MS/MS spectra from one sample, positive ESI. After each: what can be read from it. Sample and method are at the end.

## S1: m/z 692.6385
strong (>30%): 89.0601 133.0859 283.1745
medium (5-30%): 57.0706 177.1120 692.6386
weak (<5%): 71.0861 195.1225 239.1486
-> Low-mass fragments fit 89.0601 C4H9O2+, 57.0706 C4H9+. Often a marker: 89.0601 (polyethylene glycol unit); isomers are possible. Formula: undetermined. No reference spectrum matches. It comes off at 298 s.

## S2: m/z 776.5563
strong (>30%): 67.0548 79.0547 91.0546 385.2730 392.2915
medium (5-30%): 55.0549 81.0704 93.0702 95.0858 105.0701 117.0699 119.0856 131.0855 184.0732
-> Tentative composition C45H79NO7P+. Likely class: Glycerophospholipids. (p = 0.85). It comes off at 299 s.
Peak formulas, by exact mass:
- 392.2915 C20H43NO4P+
- 184.0732 C5H15NO4P+
- 131.0855 C10H11+
- 119.0856 C9H11+
- 117.0699 C9H9+
- 105.0701 C8H9+
- 95.0858 C7H11+
- 93.0702 C7H9+
- 91.0546 C7H7+
- 81.0704 C6H9+
- 79.0547 C6H7+
- 67.0548 C5H7+
- 55.0549 C4H7+

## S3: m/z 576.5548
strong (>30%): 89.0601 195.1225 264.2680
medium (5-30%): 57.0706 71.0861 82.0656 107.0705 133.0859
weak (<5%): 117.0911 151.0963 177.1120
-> Tentative composition C34H74NO5+. (p = 0.58). It comes off at 300 s.
Peak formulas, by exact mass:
- 264.2680 C18H34N+
- 195.1225 C8H19O5+
- 151.0963 C6H15O4+
- 117.0911 C6H13O2+
- 107.0705 C4H11O3+
- 71.0861 C5H11+
- 57.0706 C4H9+

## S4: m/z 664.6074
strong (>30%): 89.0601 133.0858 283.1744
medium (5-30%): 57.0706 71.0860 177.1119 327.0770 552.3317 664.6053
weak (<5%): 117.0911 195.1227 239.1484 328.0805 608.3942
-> Tentative composition C38H82NO7+. (p = 0.63). It comes off at 300 s.
Peak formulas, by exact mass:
- 664.6053 C38H82NO7+ (precursor)
- 283.1744 C12H27O7+
- 239.1484 C10H23O6+
- 195.1227 C8H19O5+
- 117.0911 C6H13O2+
- 71.0860 C5H11+
- 57.0706 C4H9+
Structure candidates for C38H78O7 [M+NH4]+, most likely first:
- CCCCCCCCCCCCCOCCOCCOCCOCCOCCOCCOCCCCCCCCCCCCC: 0.13
- CCCCCCCCCCCCCCCCCCCCCCCCCCOCCOCCOCCOCCOCCOCCO (in silico): 0.06
- none of these: 0.81

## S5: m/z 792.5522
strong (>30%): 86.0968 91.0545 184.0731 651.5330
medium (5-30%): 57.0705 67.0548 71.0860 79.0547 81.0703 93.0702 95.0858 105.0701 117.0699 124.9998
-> Tentative composition C45H79NO8P+. Likely class: Glycerophospholipids. (p = 0.85). It comes off at 302 s.
Peak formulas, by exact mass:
- 184.0731 C5H15NO4P+
- 124.9998 C2H6O4P+
- 117.0699 C9H9+
- 105.0701 C8H9+
- 95.0858 C7H11+
- 93.0702 C7H9+
- 91.0545 C7H7+
- 86.0968 C5H12N+
- 81.0703 C6H9+
- 79.0547 C6H7+
- 71.0860 C5H11+
- 67.0548 C5H7+
- 57.0705 C4H9+

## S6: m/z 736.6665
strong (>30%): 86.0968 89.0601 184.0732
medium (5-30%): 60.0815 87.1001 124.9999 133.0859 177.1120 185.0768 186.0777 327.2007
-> Low-mass fragments fit 89.0601 C4H9O2+, 86.0968 C5H12N+, 60.0815 C3H10N+. Often a marker: 89.0601 (polyethylene glycol unit); isomers are possible. Formula: undetermined. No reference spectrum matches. It comes off at 303 s.

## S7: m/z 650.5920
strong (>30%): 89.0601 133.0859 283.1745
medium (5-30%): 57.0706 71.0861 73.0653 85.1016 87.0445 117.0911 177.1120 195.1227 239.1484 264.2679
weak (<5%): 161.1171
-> Low-mass fragments fit 117.0911 C6H13O2+, 89.0601 C4H9O2+, 87.0445 C4H7O2+, 85.1016 C6H13+, 73.0653 C4H9O+, 71.0861 C5H11+, 57.0706 C4H9+. Often a marker: 89.0601 (polyethylene glycol unit); isomers are possible. Formula: undetermined. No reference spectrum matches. It comes off at 303 s.

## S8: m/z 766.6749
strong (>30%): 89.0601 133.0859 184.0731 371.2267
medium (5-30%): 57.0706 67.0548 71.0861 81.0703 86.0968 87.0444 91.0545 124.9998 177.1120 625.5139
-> Low-mass fragments fit 91.0545 C7H7+, 89.0601 C4H9O2+, 87.0444 C4H7O2+, 86.0968 C5H12N+, 81.0703 C6H9+, 71.0861 C5H11+, 67.0548 C5H7+, 57.0706 C4H9+. Often a marker: 89.0601 (polyethylene glycol unit); isomers are possible. Formula: undetermined. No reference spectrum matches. It comes off at 304 s.

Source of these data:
Source: Mus musculus
MS platform: q-exactive plus
Material: left ventricle, inner wall
Treatment: uninfected control
Health: healthy control
Project: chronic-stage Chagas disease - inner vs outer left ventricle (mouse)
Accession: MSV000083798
